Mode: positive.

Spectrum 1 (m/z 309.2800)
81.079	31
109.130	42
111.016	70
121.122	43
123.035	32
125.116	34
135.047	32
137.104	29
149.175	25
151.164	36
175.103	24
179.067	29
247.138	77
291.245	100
Tentative composition C20H37O2+. This scan alone may not settle the call. Some main peaks are unassigned, so the spectrum may be mixed. Observed at 11.2 min.

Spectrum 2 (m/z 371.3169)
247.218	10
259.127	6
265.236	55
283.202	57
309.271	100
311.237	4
Composition C22H43O4+; not identified further. This scan alone may not settle the call. Some main peaks are unassigned, so the spectrum may be mixed. Observed at 11.1 min.

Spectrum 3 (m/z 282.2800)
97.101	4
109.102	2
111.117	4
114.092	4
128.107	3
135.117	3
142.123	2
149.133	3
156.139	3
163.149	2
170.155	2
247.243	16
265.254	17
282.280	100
Tentatively the lipid FA 18:1 amide (C18H35NO, [M+H]+). Observed at 11.4 min.
Annotated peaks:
  97.101 C7H13+
  109.102 C8H13+
  111.117 C8H15+
  114.092 C6H12NO+
  128.107 C7H14NO+
  135.117 C10H15+
  142.123 C8H16NO+
  149.133 C11H17+
  156.139 C9H18NO+
  170.155 C10H20NO+
  247.243 C18H31+
  265.254 C18H33O+
  282.280 precursor

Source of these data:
Sample origin: Homo sapiens
Instrument: LTQ Orbitrap Velos
Preparation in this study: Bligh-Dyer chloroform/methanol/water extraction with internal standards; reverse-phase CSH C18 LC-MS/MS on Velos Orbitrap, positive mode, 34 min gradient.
Strain: HEK293T-ACE2
Treatment: mock infection
Material: cells
Title: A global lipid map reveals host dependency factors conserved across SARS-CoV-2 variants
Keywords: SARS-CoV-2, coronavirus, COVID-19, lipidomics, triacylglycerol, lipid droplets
